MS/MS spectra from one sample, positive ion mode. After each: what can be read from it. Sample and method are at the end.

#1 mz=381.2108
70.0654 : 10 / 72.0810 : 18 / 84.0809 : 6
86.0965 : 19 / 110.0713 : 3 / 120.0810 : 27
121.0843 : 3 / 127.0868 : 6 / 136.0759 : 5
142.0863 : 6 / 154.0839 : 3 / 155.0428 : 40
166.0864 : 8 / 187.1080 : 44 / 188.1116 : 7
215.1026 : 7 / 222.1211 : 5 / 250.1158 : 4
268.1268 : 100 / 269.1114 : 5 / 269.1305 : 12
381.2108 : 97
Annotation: [M+Na]+ of C16H30N4O5; a weak lead is Leu-Asn-Ile, CCC(C)C(NC(=O)C(CC(N)=O)NC(=O)C(N)CC(C)C)C(=O)O or something close to it. Likely class: Polypeptides. Confidence 0.51. RT 2.5 min.
Peaks:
- 381.2108 C16H30N4NaO5+ (precursor)
- 269.1114 C10H18N2NaO5+
- 268.1268 C10H19N3NaO4+
- 250.1158 C10H17N3NaO3+
- 222.1211 C9H17N3NaO2+
- 215.1026 C9H15N2O4+
- 187.1080 C8H15N2O3+
- 166.0864 C9H12NO2+
- 155.0428 C4H8N2NaO3+
- 142.0863 C7H12NO2+
- 136.0759 C8H10NO+
- 127.0868 C6H11N2O+
- 120.0810 C8H10N+
- 86.0965 C5H12N+
- 84.0809 C5H10N+
- 72.0810 C4H10N+
- 70.0654 C4H8N+

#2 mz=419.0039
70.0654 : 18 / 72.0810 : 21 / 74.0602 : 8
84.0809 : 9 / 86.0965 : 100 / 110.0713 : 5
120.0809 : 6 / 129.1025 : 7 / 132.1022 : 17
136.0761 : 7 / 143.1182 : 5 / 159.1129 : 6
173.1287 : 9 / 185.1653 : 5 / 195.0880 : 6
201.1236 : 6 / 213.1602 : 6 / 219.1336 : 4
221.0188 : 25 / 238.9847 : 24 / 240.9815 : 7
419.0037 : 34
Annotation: Small ions: 173.1287 C8H17N2O2+, 159.1129 C7H15N2O2+, 143.1182 C7H15N2O+, 136.0761 C8H10NO+, 132.1022 C6H14NO2+, 129.1025 C6H13N2O+, 120.0809 C8H10N+, 110.0713 C5H8N3+, 86.0965 C5H12N+, 84.0809 C5H10N+, 74.0602 C3H8NO+, 72.0810 C4H10N+, 70.0654 C4H8N+. Formula: undetermined. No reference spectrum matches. RT 2.4 min.

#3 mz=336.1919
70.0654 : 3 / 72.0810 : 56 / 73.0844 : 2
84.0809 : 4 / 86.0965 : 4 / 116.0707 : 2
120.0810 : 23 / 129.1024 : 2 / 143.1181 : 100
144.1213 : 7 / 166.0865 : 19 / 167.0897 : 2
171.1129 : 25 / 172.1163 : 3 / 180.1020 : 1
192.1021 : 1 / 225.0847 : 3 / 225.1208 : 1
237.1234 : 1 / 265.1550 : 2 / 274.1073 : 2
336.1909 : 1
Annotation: [M+H]+ of C17H25N3O4; a weak lead is Ala-Val-Phe, CC(N)C(=O)NC(C(=O)NC(Cc1ccccc1)C(=O)O)C(C)C or something close to it. Likely class: Polypeptides. Confidence 0.53. RT 2.5 min.
Candidates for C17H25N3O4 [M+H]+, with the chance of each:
- Ala-Val-Phe, CC(N)C(=O)NC(C(=O)NC(Cc1ccccc1)C(=O)O)C(C)C, p=25%
- Val-Ala-Phe, CC(NC(=O)C(N)C(C)C)C(=O)NC(Cc1ccccc1)C(=O)O, p=7%
- not listed, p=68%
Peaks:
- 336.1909 C17H26N3O4+ (precursor)
- 171.1129 C8H15N2O2+
- 166.0865 C9H12NO2+
- 143.1181 C7H15N2O+
- 120.0810 C8H10N+
- 86.0965 C5H12N+
- 72.0810 C4H10N+

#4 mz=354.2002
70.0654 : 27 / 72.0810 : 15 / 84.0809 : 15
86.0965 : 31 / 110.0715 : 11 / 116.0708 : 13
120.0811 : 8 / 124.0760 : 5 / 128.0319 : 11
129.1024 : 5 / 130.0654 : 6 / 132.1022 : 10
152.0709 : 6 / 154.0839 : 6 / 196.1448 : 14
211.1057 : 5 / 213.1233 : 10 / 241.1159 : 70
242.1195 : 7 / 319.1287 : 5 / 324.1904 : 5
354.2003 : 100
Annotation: Ion C15H29N3NaO5+, likely [M+Na]+ of C15H29N3O5; structure open. Confidence 0.88. RT 2.6 min.
Peaks:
- 354.2003 C15H29N3NaO5+ (precursor)
- 324.1904 C14H27N3NaO4+ (loss of CH2O)
- 241.1159 C9H18N2NaO4+
- 213.1233 C10H17N2O3+
- 211.1057 C8H16N2NaO3+
- 196.1448 C10H18N3O+
- 154.0839 C6H13NNaO2+
- 152.0709 C8H10NO2+
- 132.1022 C6H14NO2+
- 130.0654 C9H8N+
- 129.1024 C6H13N2O+
- 128.0319 C3H7NNaO3+
- 124.0760 C7H10NO+
- 120.0811 C8H10N+
- 116.0708 C5H10NO2+
- 110.0715 C5H8N3+
- 86.0965 C5H12N+
- 84.0809 C5H10N+
- 72.0810 C4H10N+
- 70.0654 C4H8N+

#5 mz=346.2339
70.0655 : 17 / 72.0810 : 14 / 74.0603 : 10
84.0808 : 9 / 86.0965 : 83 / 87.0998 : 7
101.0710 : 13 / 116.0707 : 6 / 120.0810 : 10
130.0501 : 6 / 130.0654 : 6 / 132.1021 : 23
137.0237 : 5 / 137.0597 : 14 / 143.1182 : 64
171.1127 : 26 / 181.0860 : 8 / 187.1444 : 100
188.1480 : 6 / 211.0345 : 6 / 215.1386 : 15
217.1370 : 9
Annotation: [M+H]+ of C16H31N3O5; a weak lead is Thr-Ile-Ile, CCC(C)C(NC(=O)C(NC(=O)C(N)C(C)O)C(C)CC)C(=O)O or something close to it. Confidence 0.51. RT 2.5 min.
Peaks:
- 215.1386 C10H19N2O3+
- 187.1444 C9H19N2O2+
- 181.0860 C10H13O3+
- 171.1127 C8H15N2O2+
- 143.1182 C7H15N2O+
- 137.0597 C8H9O2+
- 137.0237 C7H5O3+
- 132.1021 C6H14NO2+
- 130.0654 C9H8N+
- 130.0501 C5H8NO3+
- 120.0810 C8H10N+
- 116.0707 C5H10NO2+
- 101.0710 C4H9N2O+
- 86.0965 C5H12N+
- 84.0808 C5H10N+
- 74.0603 C3H8NO+
- 72.0810 C4H10N+
- 70.0655 C4H8N+

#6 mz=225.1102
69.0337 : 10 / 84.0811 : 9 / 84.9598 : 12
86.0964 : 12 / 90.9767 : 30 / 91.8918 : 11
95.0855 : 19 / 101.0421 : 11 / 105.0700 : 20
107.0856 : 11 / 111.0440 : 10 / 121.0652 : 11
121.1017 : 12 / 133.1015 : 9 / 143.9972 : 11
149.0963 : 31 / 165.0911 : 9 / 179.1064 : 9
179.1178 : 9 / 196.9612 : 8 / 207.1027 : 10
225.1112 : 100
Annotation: Small ions: 111.0440 C6H7O2+, 107.0856 C8H11+, 95.0855 C7H11+, 86.0964 C5H12N+, 84.0811 C5H10N+, 69.0337 C4H5O+. Formula: undetermined. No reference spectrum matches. RT 2.5 min.

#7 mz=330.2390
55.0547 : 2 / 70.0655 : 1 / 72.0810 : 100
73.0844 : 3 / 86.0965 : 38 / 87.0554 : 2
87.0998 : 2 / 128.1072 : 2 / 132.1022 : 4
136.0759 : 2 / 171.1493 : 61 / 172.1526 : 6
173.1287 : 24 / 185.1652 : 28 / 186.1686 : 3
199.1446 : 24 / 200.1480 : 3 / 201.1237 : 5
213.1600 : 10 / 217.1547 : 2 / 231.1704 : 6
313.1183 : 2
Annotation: Ion C16H32N3O4+, likely [M+H]+ of C16H31N3O4; structure open. Confidence 0.97. RT 2.5 min.
Candidates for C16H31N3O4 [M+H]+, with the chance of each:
- Val-Val-Leu, CC(C)CC(NC(=O)C(NC(=O)C(N)C(C)C)C(C)C)C(=O)O, p=29%
- Val-Val-Ile, CCC(C)C(NC(=O)C(NC(=O)C(N)C(C)C)C(C)C)C(=O)O, p=18%
- not listed, p=53%
Peaks:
- 231.1704 C11H23N2O3+ (loss of C5H9NO)
- 213.1600 C11H21N2O2+
- 201.1237 C9H17N2O3+
- 199.1446 C10H19N2O2+
- 185.1652 C10H21N2O+
- 173.1287 C8H17N2O2+
- 171.1493 C9H19N2O+
- 132.1022 C6H14NO2+
- 86.0965 C5H12N+
- 72.0810 C4H10N+

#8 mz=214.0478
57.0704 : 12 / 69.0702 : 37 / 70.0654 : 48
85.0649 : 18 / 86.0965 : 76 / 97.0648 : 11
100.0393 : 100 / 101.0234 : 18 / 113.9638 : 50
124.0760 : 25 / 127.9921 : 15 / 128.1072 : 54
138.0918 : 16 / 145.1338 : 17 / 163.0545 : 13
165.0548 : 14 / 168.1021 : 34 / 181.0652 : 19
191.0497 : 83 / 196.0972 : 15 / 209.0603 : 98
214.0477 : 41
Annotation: Best ion formula, uncertain: C10H9NNaO3+. Another ion of the same compound would help confirm this. Some main peaks are unassigned, so the spectrum may be mixed. RT 2.5 min.

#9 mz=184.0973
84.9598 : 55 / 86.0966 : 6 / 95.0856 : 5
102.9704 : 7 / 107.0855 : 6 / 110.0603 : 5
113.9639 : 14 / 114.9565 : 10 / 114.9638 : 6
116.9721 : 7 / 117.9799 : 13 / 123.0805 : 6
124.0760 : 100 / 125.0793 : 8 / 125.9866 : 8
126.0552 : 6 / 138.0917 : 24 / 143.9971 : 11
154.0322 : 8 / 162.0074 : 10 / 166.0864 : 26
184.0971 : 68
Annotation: Ion C9H14NO3+, likely [M+H]+ of C9H13NO3; structure open. This scan alone may not settle the call. Confidence 0.81. RT 2.5 min.
Peaks:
- 184.0971 C9H14NO3+ (precursor)
- 166.0864 C9H12NO2+ (loss of H2O)
- 138.0917 C8H12NO+ (loss of CH2O2)
- 126.0552 C6H8NO2+ (loss of C3H6O)
- 124.0760 C7H10NO+ (loss of C2H4O2)
- 123.0805 C8H11O+ (loss of CH3NO2)
- 110.0603 C6H8NO+ (loss of C3H6O2)
- 107.0855 C8H11+ (loss of CH3NO3)
- 95.0856 C7H11+ (loss of C2H3NO3)
- 86.0966 C5H12N+ (loss of C4H2O3)

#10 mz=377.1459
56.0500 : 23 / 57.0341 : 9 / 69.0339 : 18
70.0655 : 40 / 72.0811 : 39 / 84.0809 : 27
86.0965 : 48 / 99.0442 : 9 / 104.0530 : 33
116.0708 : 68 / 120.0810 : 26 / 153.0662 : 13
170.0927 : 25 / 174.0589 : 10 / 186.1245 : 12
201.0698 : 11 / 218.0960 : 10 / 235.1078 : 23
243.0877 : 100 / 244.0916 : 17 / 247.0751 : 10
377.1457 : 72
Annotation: [M+H]+ of C17H20N4O6; best candidate, uncertain: Riboflavin, Cc1cc2nc3c(=O)[nH]c(=O)nc-3n(CC(O)C(O)C(O)CO)c2cc1C. Confidence 0.56. RT 2.5 min.
Candidates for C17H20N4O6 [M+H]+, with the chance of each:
- Riboflavin, Cc1cc2nc3c(=O)[nH]c(=O)nc-3n(CC(O)C(O)C(O)CO)c2cc1C, p=56%
- Cc1cc2nc3[nH]c(=O)n(CC(O)C(O)C(O)CO)c(=O)c3nc2cc1C, p=9%
- Cc1cccc2c1nc1c(=O)n(C)c(=O)nc-1n2CC(O)C(O)C(O)CO, p=8%
- Cc1cc2nc(-c3nnco3)c(=O)n(CC(O)C(O)C(O)CO)c2cc1C, p=5%
- Cc1ccc2c(nc3c(=O)[nH]c(=O)nc-3n2CC(O)C(O)C(O)CO)c1C, p=5%
- not listed, p=17%
Peaks:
- 377.1457 C17H21N4O6+ (precursor)
- 243.0877 C12H11N4O2+
- 235.1078 C12H15N2O3+
- 218.0960 C16H12N+
- 186.1245 C8H16N3O2+
- 170.0927 C7H12N3O2+
- 153.0662 C7H9N2O2+
- 120.0810 C8H10N+
- 116.0708 C5H10NO2+
- 99.0442 C5H7O2+
- 86.0965 C5H12N+
- 84.0809 C5H10N+
- 72.0811 C4H10N+
- 70.0655 C4H8N+
- 69.0339 C4H5O+
- 57.0341 C3H5O+
- 56.0500 C3H6N+

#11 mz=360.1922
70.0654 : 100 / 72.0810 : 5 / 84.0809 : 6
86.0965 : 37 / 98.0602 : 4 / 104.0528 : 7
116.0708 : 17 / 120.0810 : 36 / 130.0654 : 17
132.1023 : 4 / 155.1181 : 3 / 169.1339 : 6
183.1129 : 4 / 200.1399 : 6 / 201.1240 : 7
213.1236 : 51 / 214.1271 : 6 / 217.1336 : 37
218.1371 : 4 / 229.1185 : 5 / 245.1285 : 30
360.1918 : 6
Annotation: Likely Phe-Pro-Pro, NC(Cc1ccccc1)C(=O)N1CCCC1C(=O)N1CCCC1C(=O)O or a close isomer (C19H25N3O4, [M+H]+). Likely class: Polypeptides. Confidence 0.70. RT 2.6 min.
Candidates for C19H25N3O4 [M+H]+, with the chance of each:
- Phe-Pro-Pro, NC(Cc1ccccc1)C(=O)N1CCCC1C(=O)N1CCCC1C(=O)O, p=70%
- not listed, p=30%
Peaks:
- 360.1918 C19H26N3O4+ (precursor)
- 245.1285 C14H17N2O2+
- 229.1185 C10H17N2O4+
- 217.1336 C13H17N2O+
- 213.1236 C10H17N2O3+
- 201.1240 C9H17N2O3+
- 200.1399 C9H18N3O2+
- 169.1339 C9H17N2O+
- 130.0654 C9H8N+
- 120.0810 C8H10N+
- 116.0708 C5H10NO2+
- 86.0965 C5H12N+
- 84.0809 C5H10N+
- 72.0810 C4H10N+
- 70.0654 C4H8N+

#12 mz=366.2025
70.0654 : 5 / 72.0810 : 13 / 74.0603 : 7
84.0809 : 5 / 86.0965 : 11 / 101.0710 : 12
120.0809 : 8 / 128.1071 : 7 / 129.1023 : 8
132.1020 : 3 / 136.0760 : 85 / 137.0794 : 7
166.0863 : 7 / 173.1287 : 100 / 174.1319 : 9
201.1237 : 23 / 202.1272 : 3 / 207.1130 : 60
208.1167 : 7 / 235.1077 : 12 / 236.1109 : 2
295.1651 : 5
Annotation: [M+H]+ of C18H27N3O5; a weak lead is Thr-Val-Phe, CC(C)C(NC(=O)C(N)C(C)O)C(=O)NC(Cc1ccccc1)C(=O)O or something close to it. Likely class: Polypeptides. Confidence 0.58. RT 2.4 min.
Candidates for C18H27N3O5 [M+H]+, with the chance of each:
- Thr-Val-Phe, CC(C)C(NC(=O)C(N)C(C)O)C(=O)NC(Cc1ccccc1)C(=O)O, p=58%
- Val-Thr-Phe, CC(C)C(N)C(=O)NC(C(=O)NC(Cc1ccccc1)C(=O)O)C(C)O, p=3%
- not listed, p=39%
Peaks:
- 295.1651 C15H23N2O4+ (loss of C3H5NO)
- 235.1077 C12H15N2O3+
- 207.1130 C11H15N2O2+
- 201.1237 C9H17N2O3+
- 173.1287 C8H17N2O2+
- 166.0863 C9H12NO2+
- 136.0760 C8H10NO+
- 129.1023 C6H13N2O+
- 128.1071 C7H14NO+
- 120.0809 C8H10N+
- 101.0710 C4H9N2O+
- 86.0965 C5H12N+
- 84.0809 C5H10N+
- 74.0603 C3H8NO+
- 72.0810 C4H10N+
- 70.0654 C4H8N+

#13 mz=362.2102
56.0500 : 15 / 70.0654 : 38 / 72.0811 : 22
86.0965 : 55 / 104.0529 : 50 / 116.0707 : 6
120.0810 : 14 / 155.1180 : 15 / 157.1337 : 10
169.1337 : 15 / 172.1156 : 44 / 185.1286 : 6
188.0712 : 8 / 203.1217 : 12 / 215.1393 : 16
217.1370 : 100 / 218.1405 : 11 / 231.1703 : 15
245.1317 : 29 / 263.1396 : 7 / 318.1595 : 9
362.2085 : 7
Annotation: Ion C16H32N3O4S+, likely [M+H]+ of C16H31N3O4S; structure open. Confidence 0.85. RT 2.6 min.
Candidates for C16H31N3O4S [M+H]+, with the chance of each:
- Met-Ile-Val, CCC(C)C(NC(=O)C(N)CCSC)C(=O)NC(C(=O)O)C(C)C, p=11%
- Met-Leu-Val, CSCCC(N)C(=O)NC(CC(C)C)C(=O)NC(C(=O)O)C(C)C, p=9%
- not listed, p=80%
Peaks:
- 362.2085 C16H32N3O4S+ (precursor)
- 245.1317 C11H21N2O2S+
- 231.1703 C11H23N2O3+
- 217.1370 C10H21N2OS+
- 215.1393 C10H19N2O3+
- 203.1217 C9H19N2OS+
- 188.0712 C11H10NO2+
- 185.1286 C9H17N2O2+
- 172.1156 C9H18NS+
- 169.1337 C9H17N2O+
- 157.1337 C8H17N2O+
- 155.1180 C8H15N2O+
- 120.0810 C8H10N+
- 116.0707 C5H10NO2+
- 104.0529 C4H10NS+
- 86.0965 C5H12N+
- 72.0811 C4H10N+
- 70.0654 C4H8N+
- 56.0500 C3H6N+

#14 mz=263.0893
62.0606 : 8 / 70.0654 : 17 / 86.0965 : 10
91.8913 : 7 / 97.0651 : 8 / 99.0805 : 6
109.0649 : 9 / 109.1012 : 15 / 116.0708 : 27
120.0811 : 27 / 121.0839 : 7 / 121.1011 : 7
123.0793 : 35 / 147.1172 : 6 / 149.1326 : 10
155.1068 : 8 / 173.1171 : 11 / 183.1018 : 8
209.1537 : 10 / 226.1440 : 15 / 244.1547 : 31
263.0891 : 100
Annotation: Small ions: 155.1068 C9H15O2+, 121.1011 C9H13+, 120.0811 C8H10N+, 116.0708 C5H10NO2+, 109.1012 C8H13+, 109.0649 C7H9O+, 99.0805 C6H11O+, 97.0651 C6H9O+, 86.0965 C5H12N+, 70.0654 C4H8N+, 62.0606 C2H8NO+. Formula: undetermined. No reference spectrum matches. RT 2.6 min.

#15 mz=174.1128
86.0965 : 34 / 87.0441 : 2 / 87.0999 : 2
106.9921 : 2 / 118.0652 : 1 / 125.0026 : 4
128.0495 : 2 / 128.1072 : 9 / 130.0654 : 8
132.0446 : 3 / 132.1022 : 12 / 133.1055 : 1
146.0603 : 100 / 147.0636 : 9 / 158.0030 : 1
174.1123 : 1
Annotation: Ion C8H16NO3+, likely [M+H]+ of C8H15NO3; structure open. Some main peaks are unassigned, so the spectrum may be mixed. RT 2.4 min.

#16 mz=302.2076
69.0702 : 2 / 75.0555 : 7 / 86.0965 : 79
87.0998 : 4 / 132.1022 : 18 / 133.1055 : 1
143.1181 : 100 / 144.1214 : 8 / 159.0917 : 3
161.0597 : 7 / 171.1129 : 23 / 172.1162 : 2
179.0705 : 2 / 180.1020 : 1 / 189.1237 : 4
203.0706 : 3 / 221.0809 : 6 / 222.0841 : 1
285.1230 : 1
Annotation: [M+H]+ of C14H27N3O4; a weak lead is Gly-Leu-Ile, CCC(C)C(NC(=O)C(CC(C)C)NC(=O)CN)C(=O)O or something close to it. Confidence 0.50. RT 2.6 min.
Candidates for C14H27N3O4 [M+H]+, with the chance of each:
- Gly-Ile-Ile, CCC(C)C(NC(=O)C(NC(=O)CN)C(C)CC)C(=O)O, p=17%
- Gly-Leu-Ile, CCC(C)C(NC(=O)C(CC(C)C)NC(=O)CN)C(=O)O, p=5%
- Gly-Ile-Leu, CCC(C)C(NC(=O)CN)C(=O)NC(CC(C)C)C(=O)O, p=4%
- not listed, p=74%
Peaks:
- 171.1129 C8H15N2O2+
- 161.0597 C10H9O2+
- 143.1181 C7H15N2O+
- 132.1022 C6H14NO2+
- 86.0965 C5H12N+
- 75.0555 C2H7N2O+

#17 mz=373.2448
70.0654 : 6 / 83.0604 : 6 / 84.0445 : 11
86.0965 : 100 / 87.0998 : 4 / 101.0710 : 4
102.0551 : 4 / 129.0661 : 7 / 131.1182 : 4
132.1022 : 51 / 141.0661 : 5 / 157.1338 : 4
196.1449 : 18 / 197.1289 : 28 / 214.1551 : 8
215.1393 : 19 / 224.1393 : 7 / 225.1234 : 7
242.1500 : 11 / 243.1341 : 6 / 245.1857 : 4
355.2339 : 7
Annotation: [M+H]+ of C17H32N4O5; a weak lead is Gln-Leu-Ile, CCC(C)C(NC(=O)C(CC(C)C)NC(=O)C(N)CCC(N)=O)C(=O)O or something close to it. Likely class: Carboxylic acids and derivatives. Confidence 0.51. RT 2.6 min.
Peaks:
- 355.2339 C17H31N4O4+ (loss of H2O)
- 243.1341 C11H19N2O4+
- 242.1500 C11H20N3O3+
- 225.1234 C11H17N2O3+
- 224.1393 C11H18N3O2+
- 215.1393 C10H19N2O3+
- 214.1551 C10H20N3O2+
- 197.1289 C10H17N2O2+
- 196.1449 C10H18N3O+
- 141.0661 C6H9N2O2+
- 132.1022 C6H14NO2+
- 129.0661 C5H9N2O2+
- 86.0965 C5H12N+
- 84.0445 C4H6NO+
- 83.0604 C4H7N2+
- 70.0654 C4H8N+

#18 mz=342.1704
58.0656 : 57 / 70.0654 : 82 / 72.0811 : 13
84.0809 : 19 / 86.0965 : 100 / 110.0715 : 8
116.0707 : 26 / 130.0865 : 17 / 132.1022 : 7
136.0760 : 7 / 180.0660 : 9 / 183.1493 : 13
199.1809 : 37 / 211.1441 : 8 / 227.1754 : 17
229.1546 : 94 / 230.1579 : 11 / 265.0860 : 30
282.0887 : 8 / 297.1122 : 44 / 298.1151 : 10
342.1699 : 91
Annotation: Ion C20H24NO4+, likely [M]+ of C20H24NO4; structure open. Confidence 0.84. RT 2.5 min.
Candidates, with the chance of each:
- Magnoflorine, COc1cc2c3c(c1[O-])-c1c(ccc(OC)c1O)CC3[N+](C)(C)CC2 as [M]+, p=11%
- COc1cc2c(cc1O)CC1c3c(cc(O)c(OC)c3-2)CC[N+]1(C)C as [M]+, p=7%
- CCN1CCc2cc(OC)c(O)c3c2C1Cc1cc(O)c(OC)cc1-3 as [M+H]+, p=6%
- COc1ccc2c(c1O)-c1c(OC)c(O)cc3c1C(C2)[N+](C)(C)CC3 as [M]+, p=5%
- COc1cc2c3c(c1O)-c1c(ccc(O)c1OC)CC3[N+](C)(C)CC2 as [M]+, p=4%
- not listed, p=67%
Peaks:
- 342.1699 C20H24NO4+ (precursor)
- 297.1122 C18H17O4+ (loss of C2H7N)
- 265.0860 C17H13O3+ (loss of C3H11NO)
- 180.0660 C9H10NO3+
- 136.0760 C8H10NO+
- 132.1022 C6H14NO2+
- 130.0865 C6H12NO2+
- 116.0707 C5H10NO2+
- 86.0965 C5H12N+
- 84.0809 C5H10N+
- 72.0811 C4H10N+
- 70.0654 C4H8N+
- 58.0656 C3H8N+

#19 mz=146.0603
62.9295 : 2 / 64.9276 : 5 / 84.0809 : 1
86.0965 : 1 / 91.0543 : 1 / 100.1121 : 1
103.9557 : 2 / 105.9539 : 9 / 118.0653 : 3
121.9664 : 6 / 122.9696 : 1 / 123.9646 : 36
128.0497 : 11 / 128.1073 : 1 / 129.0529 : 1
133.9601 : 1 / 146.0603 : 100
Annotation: Best ion formula, uncertain: C9H8NO+. RT 2.5 min.

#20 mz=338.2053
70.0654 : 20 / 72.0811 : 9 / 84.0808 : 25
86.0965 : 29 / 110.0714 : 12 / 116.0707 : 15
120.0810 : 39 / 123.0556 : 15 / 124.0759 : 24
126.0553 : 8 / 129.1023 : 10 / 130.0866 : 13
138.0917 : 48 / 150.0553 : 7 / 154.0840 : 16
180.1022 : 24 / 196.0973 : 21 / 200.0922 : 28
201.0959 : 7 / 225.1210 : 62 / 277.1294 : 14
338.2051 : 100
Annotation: Ion C15H29N3NaO4+, likely [M+Na]+ of C15H29N3O4; structure open. Confidence 0.87. RT 2.5 min.
Peaks:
- 338.2051 C15H29N3NaO4+ (precursor)
- 225.1210 C9H18N2NaO3+
- 200.0922 C9H14NO4+
- 196.0973 C10H14NO3+
- 180.1022 C10H14NO2+
- 154.0840 C6H13NNaO2+
- 150.0553 C8H8NO2+
- 138.0917 C8H12NO+
- 130.0866 C6H12NO2+
- 129.1023 C6H13N2O+
- 126.0553 C6H8NO2+
- 124.0759 C7H10NO+
- 123.0556 C6H7N2O+
- 120.0810 C8H10N+
- 116.0707 C5H10NO2+
- 110.0714 C5H8N3+
- 86.0965 C5H12N+
- 84.0808 C5H10N+
- 72.0811 C4H10N+
- 70.0654 C4H8N+

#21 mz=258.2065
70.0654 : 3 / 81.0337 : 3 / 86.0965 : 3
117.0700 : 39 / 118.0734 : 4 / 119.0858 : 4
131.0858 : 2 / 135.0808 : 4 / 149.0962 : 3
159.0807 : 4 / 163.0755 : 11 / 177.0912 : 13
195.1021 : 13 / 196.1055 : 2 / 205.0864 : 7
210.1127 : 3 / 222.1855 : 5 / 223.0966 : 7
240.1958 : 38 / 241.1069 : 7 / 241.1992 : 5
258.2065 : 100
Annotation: Ion C14H28NO3+, likely [M+H]+ of C14H27NO3; structure open. Confidence 0.75. RT 2.6 min.
Candidates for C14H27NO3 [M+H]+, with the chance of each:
- CC1NC(CCCCCCCC(=O)O)CCC1O, p=14%
- not listed, p=86%
Peaks:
- 258.2065 C14H28NO3+ (precursor)
- 240.1958 C14H26NO2+ (loss of H2O)
- 222.1855 C14H24NO+ (loss of 2 H2O)
- 135.0808 C9H11O+
- 131.0858 C10H11+
- 119.0858 C9H11+
- 117.0700 C9H9+
- 86.0965 C5H12N+
- 81.0337 C5H5O+
- 70.0654 C4H8N+

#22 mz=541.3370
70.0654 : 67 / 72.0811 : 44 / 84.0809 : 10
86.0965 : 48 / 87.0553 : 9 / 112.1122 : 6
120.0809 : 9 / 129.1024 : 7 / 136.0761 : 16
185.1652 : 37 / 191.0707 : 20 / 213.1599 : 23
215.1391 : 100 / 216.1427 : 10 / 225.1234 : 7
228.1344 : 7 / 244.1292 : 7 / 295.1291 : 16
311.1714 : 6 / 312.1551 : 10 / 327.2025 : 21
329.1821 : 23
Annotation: Ion C30H45N4O5+, likely [M+H]+ of C30H44N4O5; structure open. This scan alone may not settle the call. Confidence 0.80. RT 2.4 min.
Peaks:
- 329.1821 C14H25N4O5+
- 327.2025 C15H27N4O4+
- 312.1551 C14H22N3O5+
- 311.1714 C14H23N4O4+
- 295.1291 C14H19N2O5+
- 244.1292 C10H18N3O4+
- 228.1344 C10H18N3O3+
- 225.1234 C11H17N2O3+
- 215.1391 C10H19N2O3+
- 213.1599 C11H21N2O2+
- 191.0707 C11H11O3+
- 185.1652 C10H21N2O+
- 136.0761 C8H10NO+
- 129.1024 C6H13N2O+
- 120.0809 C8H10N+
- 112.1122 C7H14N+
- 87.0553 C3H7N2O+
- 86.0965 C5H12N+
- 84.0809 C5H10N+
- 72.0811 C4H10N+
- 70.0654 C4H8N+

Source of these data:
Sample origin: Homo sapiens
Mass spectrometer: Q Exactive
Study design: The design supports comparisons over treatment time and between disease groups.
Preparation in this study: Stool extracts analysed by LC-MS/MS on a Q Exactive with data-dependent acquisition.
Time: week 1
Clinical group: inflammatory bowel disease
Material: feces
Dataset: Untargeted Metabolomics Samples UCSD
Accession: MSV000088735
